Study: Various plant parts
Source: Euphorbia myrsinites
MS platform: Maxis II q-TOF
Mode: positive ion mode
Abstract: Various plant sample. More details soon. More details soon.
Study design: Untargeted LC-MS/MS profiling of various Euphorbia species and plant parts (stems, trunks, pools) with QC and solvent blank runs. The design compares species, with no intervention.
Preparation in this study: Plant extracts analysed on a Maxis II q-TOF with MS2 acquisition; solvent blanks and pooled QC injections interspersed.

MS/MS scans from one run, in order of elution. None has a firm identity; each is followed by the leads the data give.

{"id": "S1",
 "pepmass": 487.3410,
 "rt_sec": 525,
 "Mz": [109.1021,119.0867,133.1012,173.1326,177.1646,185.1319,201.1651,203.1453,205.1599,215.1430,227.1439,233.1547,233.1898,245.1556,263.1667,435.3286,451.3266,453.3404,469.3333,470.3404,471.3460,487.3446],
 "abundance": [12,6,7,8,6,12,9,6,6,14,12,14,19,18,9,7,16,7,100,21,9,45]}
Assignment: Ion formula C30H47O5+; adduct and structure open.

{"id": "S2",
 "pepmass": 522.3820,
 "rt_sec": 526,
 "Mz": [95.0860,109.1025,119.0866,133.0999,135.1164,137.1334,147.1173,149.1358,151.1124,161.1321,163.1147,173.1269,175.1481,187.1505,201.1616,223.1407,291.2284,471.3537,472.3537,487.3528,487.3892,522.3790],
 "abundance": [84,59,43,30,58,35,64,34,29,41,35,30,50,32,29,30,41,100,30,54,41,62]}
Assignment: Fragments with one fitting formula: 135.1164 C10H15+, 95.0860 C7H11+.

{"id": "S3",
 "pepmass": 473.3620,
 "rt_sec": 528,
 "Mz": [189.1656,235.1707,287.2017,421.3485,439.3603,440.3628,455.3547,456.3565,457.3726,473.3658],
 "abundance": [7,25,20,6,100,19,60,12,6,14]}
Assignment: Ion formula C30H49O4+; adduct and structure open. This scan alone may not settle the call.

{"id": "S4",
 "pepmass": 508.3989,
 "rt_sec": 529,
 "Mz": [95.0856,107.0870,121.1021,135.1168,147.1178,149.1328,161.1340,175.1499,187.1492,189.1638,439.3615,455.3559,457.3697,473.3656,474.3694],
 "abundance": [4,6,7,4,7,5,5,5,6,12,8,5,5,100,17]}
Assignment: Ion formula C30H54NO5+; adduct and structure open. This scan alone may not settle the call.

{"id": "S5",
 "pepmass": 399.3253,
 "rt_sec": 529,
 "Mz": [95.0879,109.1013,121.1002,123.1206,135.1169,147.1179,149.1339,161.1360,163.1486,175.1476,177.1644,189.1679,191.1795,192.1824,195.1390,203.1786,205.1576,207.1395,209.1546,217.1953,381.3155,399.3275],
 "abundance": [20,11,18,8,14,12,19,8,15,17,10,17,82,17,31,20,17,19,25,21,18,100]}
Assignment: Losses from the precursor: H2O to 381.3155. Fragments with one fitting formula: 135.1169 C10H15+, 109.1013 C8H13+.

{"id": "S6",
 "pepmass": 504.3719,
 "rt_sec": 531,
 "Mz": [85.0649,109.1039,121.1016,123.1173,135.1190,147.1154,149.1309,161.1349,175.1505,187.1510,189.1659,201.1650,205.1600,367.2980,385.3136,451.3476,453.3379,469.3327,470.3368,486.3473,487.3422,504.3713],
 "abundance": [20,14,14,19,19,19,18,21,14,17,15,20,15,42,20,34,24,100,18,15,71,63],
 "ann": ["C5H9O+","","","","","C11H15+","","","C10H23S+","C11H23S+","C11H25S+","C12H25S+","C11H25OS+","C26H39O+ loss of CH15NO4S","C23H45O2S+ loss of C4H9NO3","C27H49NO2S+•","","C27H49O4S+ loss of H2O + NH3","","","C27H51O5S+ loss of NH3","C27H54NO5S+ precursor"]}
Assignment: Best ion formula, uncertain: C27H54NO5S+.

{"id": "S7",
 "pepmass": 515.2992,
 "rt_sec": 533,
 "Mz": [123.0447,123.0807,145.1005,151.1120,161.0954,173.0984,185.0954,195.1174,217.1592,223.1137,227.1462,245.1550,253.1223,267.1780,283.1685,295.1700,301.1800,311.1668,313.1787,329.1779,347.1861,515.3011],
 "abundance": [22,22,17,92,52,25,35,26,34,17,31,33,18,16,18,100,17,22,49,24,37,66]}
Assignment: Fragments with one fitting formula: 151.1120 C10H15O+, 145.1005 C11H13+, 123.0807 C8H11O+.

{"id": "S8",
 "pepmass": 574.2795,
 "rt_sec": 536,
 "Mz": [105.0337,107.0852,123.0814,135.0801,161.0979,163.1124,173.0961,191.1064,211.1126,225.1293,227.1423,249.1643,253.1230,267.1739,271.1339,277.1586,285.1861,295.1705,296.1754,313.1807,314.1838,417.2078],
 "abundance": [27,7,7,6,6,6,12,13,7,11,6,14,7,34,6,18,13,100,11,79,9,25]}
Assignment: Fragments with one fitting formula: 135.0801 C9H11O+, 107.0852 C8H11+.

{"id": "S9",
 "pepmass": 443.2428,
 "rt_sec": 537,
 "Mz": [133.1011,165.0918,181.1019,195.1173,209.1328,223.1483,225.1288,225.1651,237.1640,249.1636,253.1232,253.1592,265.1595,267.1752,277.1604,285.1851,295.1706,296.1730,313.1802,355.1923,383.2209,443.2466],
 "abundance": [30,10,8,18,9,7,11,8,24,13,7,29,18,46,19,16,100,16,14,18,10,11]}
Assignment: Losses from the precursor: C2H4O2 to 383.2209.

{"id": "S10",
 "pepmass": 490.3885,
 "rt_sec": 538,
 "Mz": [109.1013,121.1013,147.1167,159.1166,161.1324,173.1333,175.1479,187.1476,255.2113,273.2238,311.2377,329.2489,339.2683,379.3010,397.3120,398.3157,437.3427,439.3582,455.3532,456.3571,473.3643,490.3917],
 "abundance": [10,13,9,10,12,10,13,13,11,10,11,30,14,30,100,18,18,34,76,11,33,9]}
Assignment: Ion formula C30H52NO4+; adduct and structure open. This scan alone may not settle the call.

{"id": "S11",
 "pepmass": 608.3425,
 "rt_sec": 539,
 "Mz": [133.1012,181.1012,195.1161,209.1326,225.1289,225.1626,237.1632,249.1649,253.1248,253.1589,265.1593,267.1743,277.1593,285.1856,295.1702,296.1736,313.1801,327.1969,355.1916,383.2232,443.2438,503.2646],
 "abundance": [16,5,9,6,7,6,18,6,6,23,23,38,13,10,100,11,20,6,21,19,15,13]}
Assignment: Ion formula C32H50NO10+; adduct and structure open. Another ion of the same compound would help confirm this.

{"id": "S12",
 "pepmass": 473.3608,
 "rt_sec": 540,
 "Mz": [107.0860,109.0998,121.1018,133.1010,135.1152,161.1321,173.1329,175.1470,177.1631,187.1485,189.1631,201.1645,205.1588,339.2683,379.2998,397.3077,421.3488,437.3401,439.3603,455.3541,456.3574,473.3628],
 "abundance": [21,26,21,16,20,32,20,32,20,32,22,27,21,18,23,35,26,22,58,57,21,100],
 "ann": ["C8H11+","C8H13+","","","C10H15+","","","C13H19+","C13H21+","","C14H21+","","C14H21O+","C24H35O+ loss of C6H14O3","C27H39O+ loss of C3H10O3","C27H41O2+ loss of C3H8O2","","C30H45O2+ loss of 2 H2O","","","","C30H49O4+ precursor"]}
Assignment: Ion formula C30H49O4+; adduct and structure open. Class: Prenol lipids.

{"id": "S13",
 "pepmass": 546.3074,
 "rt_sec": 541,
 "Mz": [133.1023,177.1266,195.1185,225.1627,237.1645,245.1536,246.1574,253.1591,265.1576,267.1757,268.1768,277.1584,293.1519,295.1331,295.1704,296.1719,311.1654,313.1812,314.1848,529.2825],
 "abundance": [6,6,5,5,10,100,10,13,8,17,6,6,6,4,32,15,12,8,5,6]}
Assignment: Best ion formula, uncertain: C30H44NO8+. This scan alone may not settle the call.

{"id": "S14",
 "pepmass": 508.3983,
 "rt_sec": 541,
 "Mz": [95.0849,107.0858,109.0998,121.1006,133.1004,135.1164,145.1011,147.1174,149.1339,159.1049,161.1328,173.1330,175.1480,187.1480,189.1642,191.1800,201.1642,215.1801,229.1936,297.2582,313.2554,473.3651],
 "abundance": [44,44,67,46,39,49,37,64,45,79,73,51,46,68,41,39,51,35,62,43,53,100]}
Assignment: Ion formula C30H54NO5+; adduct and structure open. This scan alone may not settle the call.

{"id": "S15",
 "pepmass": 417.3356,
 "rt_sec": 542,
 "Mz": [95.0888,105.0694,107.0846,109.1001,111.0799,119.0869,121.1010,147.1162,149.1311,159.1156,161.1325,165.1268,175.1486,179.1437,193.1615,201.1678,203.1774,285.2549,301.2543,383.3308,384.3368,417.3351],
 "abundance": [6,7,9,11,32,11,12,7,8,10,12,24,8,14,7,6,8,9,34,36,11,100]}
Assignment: Ion formula C27H45O3+; adduct and structure open.

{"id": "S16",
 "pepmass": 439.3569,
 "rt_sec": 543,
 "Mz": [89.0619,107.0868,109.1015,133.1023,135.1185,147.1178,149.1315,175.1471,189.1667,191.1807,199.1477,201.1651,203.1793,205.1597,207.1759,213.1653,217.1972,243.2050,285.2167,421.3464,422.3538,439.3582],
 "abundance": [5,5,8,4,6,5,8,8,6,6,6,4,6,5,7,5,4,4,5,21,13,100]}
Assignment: Losses from the precursor: H2O to 421.3464. Fragments with one fitting formula: 109.1015 C8H13+.

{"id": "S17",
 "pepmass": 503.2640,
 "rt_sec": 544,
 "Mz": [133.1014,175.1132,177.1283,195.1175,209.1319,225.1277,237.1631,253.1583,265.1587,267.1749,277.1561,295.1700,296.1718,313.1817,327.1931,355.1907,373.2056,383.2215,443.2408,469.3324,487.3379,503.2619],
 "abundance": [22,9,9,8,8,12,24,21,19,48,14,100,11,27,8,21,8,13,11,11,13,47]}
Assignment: Losses from the precursor: C2H4O2 to 443.2408.

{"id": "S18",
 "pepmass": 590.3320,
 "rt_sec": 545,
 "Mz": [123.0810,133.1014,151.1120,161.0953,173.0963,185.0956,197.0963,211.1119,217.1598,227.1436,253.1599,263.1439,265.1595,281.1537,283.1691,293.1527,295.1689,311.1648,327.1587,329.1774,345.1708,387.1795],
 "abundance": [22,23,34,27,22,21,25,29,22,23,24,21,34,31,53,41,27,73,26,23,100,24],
 "ann": ["","","C10H15O+","C11H13O+","C12H13O+","C13H13O+","C14H13O+","C15H15O+","","","","","","C19H21O2+","C19H23O2+","C20H21O2+","C20H23O2+","C23H21N+•","C20H23O4+","C13H29O9+","","C22H27O6+"]}
Assignment: Best ion formula, uncertain: C32H48NO9+. This scan alone may not settle the call.

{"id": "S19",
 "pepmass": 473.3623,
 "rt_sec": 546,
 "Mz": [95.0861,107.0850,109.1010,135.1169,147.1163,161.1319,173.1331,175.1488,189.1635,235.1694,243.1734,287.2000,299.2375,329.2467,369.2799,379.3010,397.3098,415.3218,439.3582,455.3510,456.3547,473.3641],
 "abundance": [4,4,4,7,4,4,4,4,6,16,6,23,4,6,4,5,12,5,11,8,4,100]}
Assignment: Losses from the precursor: H2O to 455.3510. Fragments with one fitting formula: 147.1163 C11H15+, 135.1169 C10H15+, 109.1010 C8H13+, 107.0850 C8H11+. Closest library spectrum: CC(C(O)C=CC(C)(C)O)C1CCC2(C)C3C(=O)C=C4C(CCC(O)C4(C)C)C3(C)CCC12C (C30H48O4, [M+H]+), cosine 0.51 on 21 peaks; too weak to name it.

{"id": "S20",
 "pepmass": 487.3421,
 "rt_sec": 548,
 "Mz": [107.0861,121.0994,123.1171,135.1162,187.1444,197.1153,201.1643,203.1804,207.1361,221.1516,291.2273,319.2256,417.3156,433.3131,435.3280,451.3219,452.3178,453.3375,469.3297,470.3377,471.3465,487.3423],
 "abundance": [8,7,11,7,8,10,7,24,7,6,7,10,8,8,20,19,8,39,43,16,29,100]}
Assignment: Ion formula C30H47O5+; adduct and structure open. This scan alone may not settle the call.

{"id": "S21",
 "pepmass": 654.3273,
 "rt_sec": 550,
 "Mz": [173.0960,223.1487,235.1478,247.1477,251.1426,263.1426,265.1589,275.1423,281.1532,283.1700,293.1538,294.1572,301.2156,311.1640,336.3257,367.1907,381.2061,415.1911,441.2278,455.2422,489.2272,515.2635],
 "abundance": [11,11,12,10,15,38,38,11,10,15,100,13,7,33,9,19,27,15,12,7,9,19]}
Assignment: Tentative formulas, best first: C31H53NNaO10S+ 0.14.

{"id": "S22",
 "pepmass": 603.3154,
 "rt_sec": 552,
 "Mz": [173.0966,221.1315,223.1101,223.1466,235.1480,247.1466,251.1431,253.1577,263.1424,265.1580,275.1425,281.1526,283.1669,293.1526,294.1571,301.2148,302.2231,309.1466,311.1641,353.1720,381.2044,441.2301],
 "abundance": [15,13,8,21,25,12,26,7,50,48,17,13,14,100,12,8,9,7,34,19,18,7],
 "ann": ["","C17H17+","C16H15O+","C17H19+","C18H19+","C19H19+","C18H19O+","C18H21O+","C19H19O+","C19H21O+","C20H19O+","C19H21O2+","C19H23O2+","C20H21O2+","","C20H29O2+","","C20H21O3+","C20H23O3+","C22H25O4+","C24H29O4+",""]}
Assignment: Ion C33H47O10+, likely [M+H]+ of C33H46O10; structure open.
